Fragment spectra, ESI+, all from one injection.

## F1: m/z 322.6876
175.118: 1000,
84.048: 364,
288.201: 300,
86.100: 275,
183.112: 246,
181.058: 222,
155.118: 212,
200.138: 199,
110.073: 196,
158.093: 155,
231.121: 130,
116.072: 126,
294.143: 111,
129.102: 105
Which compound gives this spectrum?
Not annotated. Retention 3.3 min.

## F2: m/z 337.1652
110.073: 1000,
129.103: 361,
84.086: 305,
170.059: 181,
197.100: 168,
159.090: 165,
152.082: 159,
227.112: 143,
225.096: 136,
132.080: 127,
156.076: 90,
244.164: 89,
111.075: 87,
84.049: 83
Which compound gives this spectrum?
By mass alone: 156.076 C6H10N3O2+, 132.080 C9H10N+, 129.103 C6H13N2O+. Retention 3.4 min.

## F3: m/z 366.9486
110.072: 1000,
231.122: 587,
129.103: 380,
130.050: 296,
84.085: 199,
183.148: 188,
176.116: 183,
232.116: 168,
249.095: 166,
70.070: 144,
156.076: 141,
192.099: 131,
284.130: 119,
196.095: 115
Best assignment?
By mass alone: 156.076 C6H10N3O2+, 130.050 C5H8NO3+, 129.103 C6H13N2O+. Retention 3.4 min.

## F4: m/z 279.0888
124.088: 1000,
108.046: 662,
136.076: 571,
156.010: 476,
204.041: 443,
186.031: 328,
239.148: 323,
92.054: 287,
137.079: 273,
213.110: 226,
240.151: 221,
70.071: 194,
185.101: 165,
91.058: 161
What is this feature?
No confident match or formula. Retention 3.5 min.

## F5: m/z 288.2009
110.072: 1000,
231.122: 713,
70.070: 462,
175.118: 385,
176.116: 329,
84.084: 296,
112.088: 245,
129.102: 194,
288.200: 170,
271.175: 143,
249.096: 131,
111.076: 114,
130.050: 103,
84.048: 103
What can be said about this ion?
Mass differences fit NH3 to 271.175. Retention 3.5 min.

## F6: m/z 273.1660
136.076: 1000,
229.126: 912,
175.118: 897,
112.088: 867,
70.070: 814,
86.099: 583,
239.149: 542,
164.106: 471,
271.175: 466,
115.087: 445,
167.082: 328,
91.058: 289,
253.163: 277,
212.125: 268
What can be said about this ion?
No confident match or formula. Retention 3.5 min.

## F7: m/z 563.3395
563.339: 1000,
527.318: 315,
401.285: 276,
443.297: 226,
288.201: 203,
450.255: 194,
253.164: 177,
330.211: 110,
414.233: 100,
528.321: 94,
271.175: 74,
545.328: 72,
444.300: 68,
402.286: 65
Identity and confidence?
Best ion formula, uncertain: C24H47N6O9+. Retention 3.5 min.
Peaks: 253.164 C11H25O6+; 271.175 C12H23N4O3+; 330.211 C14H28N5O4+; 401.285 C18H37N6O4+ (loss of C6H10O5); 414.233 C18H32N5O6+ (loss of C6H15NO3); 450.255 C18H36N5O8+ (loss of C6H11NO); 527.318 C24H43N6O7+ (loss of 2 H2O); 545.328 C24H45N6O8+ (loss of H2O); 563.339 C24H47N6O9+ precursor

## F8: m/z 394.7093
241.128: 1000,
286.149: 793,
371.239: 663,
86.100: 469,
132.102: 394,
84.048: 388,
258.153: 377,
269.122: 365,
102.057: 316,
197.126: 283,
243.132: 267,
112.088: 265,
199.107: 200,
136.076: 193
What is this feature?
By mass alone: 136.076 C8H10NO+, 132.102 C6H14NO2+. Retention 3.6 min.

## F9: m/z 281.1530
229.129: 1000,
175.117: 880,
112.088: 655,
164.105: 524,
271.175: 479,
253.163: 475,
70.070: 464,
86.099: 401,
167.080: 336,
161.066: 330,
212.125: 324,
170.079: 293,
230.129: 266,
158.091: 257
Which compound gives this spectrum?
No confident match or formula. Retention 3.6 min.

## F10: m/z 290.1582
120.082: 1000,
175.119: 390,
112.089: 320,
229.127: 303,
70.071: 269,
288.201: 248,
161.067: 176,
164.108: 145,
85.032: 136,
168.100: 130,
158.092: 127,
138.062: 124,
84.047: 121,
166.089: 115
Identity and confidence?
By mass alone: 164.108 C10H14NO+, 158.092 C6H12N3O2+. Retention 3.6 min.

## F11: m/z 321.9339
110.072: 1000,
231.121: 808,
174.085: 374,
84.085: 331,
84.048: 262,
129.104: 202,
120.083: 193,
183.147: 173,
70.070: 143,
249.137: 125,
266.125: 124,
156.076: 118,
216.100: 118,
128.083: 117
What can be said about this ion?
No annotation. Retention 3.7 min.

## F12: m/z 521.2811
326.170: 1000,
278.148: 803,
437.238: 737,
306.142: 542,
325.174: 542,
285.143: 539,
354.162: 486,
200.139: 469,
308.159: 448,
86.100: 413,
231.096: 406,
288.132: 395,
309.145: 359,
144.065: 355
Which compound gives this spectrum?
By mass alone: 144.065 C6H10NO3+. Retention 3.7 min.

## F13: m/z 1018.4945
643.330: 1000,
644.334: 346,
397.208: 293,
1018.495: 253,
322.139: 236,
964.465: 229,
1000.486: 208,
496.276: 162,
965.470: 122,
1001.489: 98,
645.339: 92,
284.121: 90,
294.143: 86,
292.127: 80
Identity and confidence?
Mass differences fit H2O to 1000.486, 3 H2O to 964.465. Retention 3.7 min.

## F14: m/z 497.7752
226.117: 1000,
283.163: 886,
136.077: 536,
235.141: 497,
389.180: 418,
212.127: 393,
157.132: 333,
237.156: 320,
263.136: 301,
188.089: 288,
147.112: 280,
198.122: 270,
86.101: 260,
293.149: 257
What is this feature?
By mass alone: 147.112 C6H15N2O2+, 136.077 C8H10NO+. Retention 3.8 min.

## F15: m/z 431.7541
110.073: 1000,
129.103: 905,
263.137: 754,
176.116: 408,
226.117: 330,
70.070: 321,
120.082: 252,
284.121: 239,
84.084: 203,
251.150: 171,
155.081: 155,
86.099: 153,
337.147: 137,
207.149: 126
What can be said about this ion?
By mass alone: 129.103 C6H13N2O+. Retention 3.8 min.

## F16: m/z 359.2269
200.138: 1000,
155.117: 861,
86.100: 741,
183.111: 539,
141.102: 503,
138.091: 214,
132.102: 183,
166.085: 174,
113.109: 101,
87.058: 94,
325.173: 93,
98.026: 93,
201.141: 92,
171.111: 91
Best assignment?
Best ion formula, uncertain: C16H31N4O5+. This scan alone may not settle the call. Retention 3.8 min.

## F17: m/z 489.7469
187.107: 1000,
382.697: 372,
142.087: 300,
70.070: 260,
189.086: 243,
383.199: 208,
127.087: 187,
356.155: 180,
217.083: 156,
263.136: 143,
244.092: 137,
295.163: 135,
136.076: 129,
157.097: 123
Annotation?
By mass alone: 136.076 C8H10NO+, 127.087 C6H11N2O+. Retention 3.8 min.

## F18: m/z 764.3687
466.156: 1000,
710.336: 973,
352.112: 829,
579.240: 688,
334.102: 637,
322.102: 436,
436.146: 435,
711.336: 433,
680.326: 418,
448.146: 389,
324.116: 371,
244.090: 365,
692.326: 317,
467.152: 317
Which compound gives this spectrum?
Mass differences fit 3 H2O to 710.336. Retention 3.8 min.

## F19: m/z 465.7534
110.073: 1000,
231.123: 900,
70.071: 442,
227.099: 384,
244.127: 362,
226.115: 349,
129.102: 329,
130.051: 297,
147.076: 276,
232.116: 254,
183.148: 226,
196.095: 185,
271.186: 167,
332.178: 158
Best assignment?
By mass alone: 147.076 C5H11N2O3+, 129.102 C6H13N2O+. Retention 3.9 min.

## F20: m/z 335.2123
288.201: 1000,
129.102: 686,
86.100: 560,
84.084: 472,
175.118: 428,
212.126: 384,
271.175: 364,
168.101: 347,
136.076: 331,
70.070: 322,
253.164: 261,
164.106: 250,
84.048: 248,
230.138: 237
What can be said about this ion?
By mass alone: 136.076 C8H10NO+. Retention 3.9 min.

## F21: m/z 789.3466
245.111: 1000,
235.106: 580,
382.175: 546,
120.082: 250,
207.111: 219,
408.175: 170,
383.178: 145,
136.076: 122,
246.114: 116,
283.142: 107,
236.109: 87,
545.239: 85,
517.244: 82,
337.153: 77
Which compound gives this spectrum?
Likely CC(N)C(=O)NC(Cc1ccc(O)cc1)C(=O)NC(Cc1ccccc1)C(=O)NC(Cc1ccc(O)cc1)C(=O)N1CCCC1C(=O)NC(CCC(=O)O)C(=O)O or a close isomer (C40H48N6O11, [M+H]+). Retention 4.0 min.
Peaks: 120.082 C8H10N+; 136.076 C8H10NO+; 245.111 C8H15N5O4+•
Candidates for C40H48N6O11 [M+H]+, with the chance of each: CC(N)C(=O)NC(Cc1ccc(O)cc1)C(=O)NC(Cc1ccccc1)C(=O)NC(Cc1ccc(O)cc1)C(=O)N1CCCC1C(=O)NC(CCC(=O)O)C(=O)O: 0.76; other: 0.24

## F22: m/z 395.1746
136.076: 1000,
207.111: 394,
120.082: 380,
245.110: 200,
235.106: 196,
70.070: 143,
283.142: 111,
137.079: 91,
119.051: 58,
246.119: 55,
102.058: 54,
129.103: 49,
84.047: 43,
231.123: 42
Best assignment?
By mass alone: 136.076 C8H10NO+, 120.082 C8H10N+. Retention 4.0 min.

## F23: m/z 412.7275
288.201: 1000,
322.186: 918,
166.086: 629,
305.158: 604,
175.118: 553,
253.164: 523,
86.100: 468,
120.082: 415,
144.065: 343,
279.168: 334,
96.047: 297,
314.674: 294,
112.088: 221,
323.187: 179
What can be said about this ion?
By mass alone: 144.065 C6H10NO3+, 120.082 C8H10N+. Retention 4.1 min.

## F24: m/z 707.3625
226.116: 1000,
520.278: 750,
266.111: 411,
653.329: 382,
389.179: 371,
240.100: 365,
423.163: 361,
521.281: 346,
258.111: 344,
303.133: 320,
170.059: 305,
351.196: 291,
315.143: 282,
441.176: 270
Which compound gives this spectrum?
Mass differences fit 3 H2O to 653.329. Retention 4.3 min.

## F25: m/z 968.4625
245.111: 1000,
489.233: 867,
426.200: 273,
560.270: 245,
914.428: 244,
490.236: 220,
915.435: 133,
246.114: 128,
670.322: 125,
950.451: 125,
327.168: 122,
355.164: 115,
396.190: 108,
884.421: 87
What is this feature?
Mass differences fit H2O to 950.451, 3 H2O to 914.428. Retention 4.3 min.

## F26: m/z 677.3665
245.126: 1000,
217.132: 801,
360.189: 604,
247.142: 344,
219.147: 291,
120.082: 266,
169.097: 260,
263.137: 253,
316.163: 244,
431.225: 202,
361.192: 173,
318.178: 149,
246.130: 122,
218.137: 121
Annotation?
Likely CC(NC(=O)C(NC(=O)C(N)Cc1ccccc1)C(C)C)C(=O)N1CCCC1C(=O)NC(Cc1ccccc1)C(=O)N1CCCC1C(=O)O or a close isomer (C36H48N6O7, [M+H]+). Likely class: Polypeptides. Retention 4.5 min.
Peaks: 120.082 C8H10N+; 169.097 C8H13N2O2+; 360.189 C14H26N5O6+; 431.225 C17H31N6O7+
Candidates for C36H48N6O7 [M+H]+, with the chance of each: CC(NC(=O)C(NC(=O)C(N)Cc1ccccc1)C(C)C)C(=O)N1CCCC1C(=O)NC(Cc1ccccc1)C(=O)N1CCCC1C(=O)O: 0.76; other: 0.24

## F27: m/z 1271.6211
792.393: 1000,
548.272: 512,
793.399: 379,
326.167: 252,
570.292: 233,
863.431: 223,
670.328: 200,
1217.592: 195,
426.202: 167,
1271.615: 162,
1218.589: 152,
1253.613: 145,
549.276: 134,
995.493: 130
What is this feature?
Mass differences fit H2O to 1253.613, 3 H2O to 1217.592. Retention 4.9 min.

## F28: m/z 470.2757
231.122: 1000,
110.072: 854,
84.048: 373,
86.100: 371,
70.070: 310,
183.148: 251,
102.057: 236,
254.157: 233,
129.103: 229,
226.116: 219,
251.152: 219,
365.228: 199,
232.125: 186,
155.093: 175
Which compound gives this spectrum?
By mass alone: 129.103 C6H13N2O+. Retention 5.1 min.

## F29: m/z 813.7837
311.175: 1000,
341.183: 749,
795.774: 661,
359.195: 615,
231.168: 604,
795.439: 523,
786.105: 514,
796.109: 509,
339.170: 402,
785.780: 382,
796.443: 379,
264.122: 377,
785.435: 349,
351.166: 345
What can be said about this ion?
Mass differences fit H2O to 795.774. Retention 5.4 min.

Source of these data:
Source given for the study: food metagenome
Mass spectrometer: maXis
Method: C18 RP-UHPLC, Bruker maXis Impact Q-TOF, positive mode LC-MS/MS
Extract: ethanol
Material: food and beverage
Title: Global Foodomics dataset 3500
Keywords: food
Repository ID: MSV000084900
